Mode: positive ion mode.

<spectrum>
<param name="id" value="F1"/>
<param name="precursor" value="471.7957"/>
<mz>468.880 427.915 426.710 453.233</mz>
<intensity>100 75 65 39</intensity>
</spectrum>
Reads as inorganic or metal-containing ion. Confidence 0.65. RT = 4 s Energy setting: 35.

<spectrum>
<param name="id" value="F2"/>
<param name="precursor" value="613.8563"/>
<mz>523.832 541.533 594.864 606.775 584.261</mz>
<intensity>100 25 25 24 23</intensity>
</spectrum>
Reads as inorganic or metal-containing ion. Confidence 0.65. The spectrum may be mixed. RT = 9 s Energy setting: 35.

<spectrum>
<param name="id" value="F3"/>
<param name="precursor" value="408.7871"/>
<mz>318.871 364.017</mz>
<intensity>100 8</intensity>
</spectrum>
Reads as inorganic or metal-containing ion. Confidence 0.65. The spectrum may be mixed. RT = 11 s Energy setting: 35.

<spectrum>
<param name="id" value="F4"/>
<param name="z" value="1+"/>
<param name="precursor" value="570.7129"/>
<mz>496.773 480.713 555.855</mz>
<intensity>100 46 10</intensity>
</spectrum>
Reads as inorganic or metal-containing ion. Confidence 0.65. RT = 23 s Energy setting: 35.

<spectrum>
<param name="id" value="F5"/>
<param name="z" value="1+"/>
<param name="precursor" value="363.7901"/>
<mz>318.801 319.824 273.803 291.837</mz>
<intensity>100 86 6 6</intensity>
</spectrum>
Reads as inorganic or metal-containing ion. Confidence 0.65. RT = 24 s Energy setting: 35.

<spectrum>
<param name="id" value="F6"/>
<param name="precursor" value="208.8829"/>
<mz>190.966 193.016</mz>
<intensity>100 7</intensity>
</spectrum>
Reads as inorganic or metal-containing ion. Confidence 0.65. The spectrum may be mixed. RT = 34 s Energy setting: 35.

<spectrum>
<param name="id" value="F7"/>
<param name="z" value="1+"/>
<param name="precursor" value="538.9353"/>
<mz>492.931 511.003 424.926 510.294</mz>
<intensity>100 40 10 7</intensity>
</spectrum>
Reads as inorganic or metal-containing ion. Confidence 0.65. RT = 571 s Energy setting: 35.

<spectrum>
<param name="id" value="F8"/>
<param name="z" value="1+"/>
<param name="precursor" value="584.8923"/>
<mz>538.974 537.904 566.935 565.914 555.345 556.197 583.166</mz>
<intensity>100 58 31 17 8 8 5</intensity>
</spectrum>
Reads as inorganic or metal-containing ion. Confidence 0.65. RT = 580 s Energy setting: 35.

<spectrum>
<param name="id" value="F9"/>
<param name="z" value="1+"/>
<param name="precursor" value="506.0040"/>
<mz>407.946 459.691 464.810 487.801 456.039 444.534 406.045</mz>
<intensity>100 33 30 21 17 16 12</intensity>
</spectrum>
Reads as inorganic or metal-containing ion. Confidence 0.65. RT = 634 s Energy setting: 35.

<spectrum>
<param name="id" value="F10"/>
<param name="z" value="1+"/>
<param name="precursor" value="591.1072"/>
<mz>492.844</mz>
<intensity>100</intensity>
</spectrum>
Reads as inorganic or metal-containing ion. Confidence 0.65. RT = 634 s Energy setting: 35.

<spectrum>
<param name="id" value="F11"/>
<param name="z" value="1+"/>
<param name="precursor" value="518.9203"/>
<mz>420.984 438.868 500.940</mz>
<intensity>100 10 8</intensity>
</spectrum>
Reads as inorganic or metal-containing ion. Confidence 0.65. RT = 636 s Energy setting: 35.

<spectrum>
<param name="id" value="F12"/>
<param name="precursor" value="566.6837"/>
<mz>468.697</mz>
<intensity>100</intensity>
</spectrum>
Reads as inorganic or metal-containing ion. Confidence 0.65. RT = 640 s Energy setting: 35.

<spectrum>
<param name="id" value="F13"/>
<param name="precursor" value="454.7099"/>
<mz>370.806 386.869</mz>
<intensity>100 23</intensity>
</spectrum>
Reads as inorganic or metal-containing ion. Confidence 0.65. RT = 645 s Energy setting: 35.

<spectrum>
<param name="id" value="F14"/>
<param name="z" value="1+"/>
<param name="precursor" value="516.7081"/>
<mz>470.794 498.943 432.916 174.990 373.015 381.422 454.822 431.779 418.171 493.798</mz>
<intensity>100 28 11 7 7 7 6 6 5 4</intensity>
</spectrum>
Reads as inorganic or metal-containing ion. Confidence 0.65. RT = 685 s Energy setting: 35.

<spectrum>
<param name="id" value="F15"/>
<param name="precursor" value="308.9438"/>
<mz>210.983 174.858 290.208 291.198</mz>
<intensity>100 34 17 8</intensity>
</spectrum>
Reads as inorganic or metal-containing ion. Confidence 0.65. RT = 689 s Energy setting: 35.

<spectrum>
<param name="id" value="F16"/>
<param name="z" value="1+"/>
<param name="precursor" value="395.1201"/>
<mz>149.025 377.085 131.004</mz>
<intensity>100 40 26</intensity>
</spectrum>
Ranked ion formulas (unconfirmed): C17H23N4O3S2+ (score 0.11, explains 83%). RT = 699 s Energy setting: 35.

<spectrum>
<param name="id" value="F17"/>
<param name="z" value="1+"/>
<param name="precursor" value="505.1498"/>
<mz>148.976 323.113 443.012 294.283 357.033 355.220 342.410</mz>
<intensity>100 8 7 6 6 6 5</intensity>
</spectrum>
Ranked ion formulas (unconfirmed): C25H27N2NaO6P+ (score 0.10, explains 60%). RT = 730 s Energy setting: 35.

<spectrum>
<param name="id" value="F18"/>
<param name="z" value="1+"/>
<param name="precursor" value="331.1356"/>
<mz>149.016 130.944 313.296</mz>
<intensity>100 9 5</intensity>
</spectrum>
Ranked ion formulas (unconfirmed): C19H21ClFN2+ (score 0.25, explains 48%). RT = 730 s Energy setting: 35.

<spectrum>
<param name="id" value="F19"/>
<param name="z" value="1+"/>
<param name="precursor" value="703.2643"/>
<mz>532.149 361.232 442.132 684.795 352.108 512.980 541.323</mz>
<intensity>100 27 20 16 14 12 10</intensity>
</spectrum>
Ranked ion formulas (unconfirmed): C36H42F3N2O7S+ (score 0.84, explains 78%). RT = 801 s Energy setting: 35.

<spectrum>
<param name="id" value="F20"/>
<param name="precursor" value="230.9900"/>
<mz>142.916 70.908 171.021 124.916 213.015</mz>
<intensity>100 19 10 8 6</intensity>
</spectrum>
Reads as inorganic or metal-containing ion. Confidence 0.65. The spectrum may be mixed. RT = 878 s Energy setting: 35.

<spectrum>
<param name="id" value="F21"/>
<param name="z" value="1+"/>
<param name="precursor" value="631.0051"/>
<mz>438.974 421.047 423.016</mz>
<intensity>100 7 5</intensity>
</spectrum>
Reads as inorganic or metal-containing ion. Confidence 0.65. RT = 915 s Energy setting: 35.

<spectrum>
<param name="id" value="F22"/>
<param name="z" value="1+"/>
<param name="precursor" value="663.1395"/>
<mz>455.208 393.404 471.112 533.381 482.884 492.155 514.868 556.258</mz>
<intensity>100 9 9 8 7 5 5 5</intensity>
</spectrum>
Ranked ion formulas (unconfirmed): C30H33O13P2+ (score 0.10, explains 54%). RT = 944 s Energy setting: 35.

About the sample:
Listed for the study as a whole: Petroselinum crispum, blank sample
MS platform: LTQ-FT (Thermo Fisher Scientific)
Sample metadata: cultivar: Paramount; treatment: cultivation shelf grown, 15N labeled; organism: Petroselinum crispum; tissue: root
Dataset: LC-MS analysis of parsley
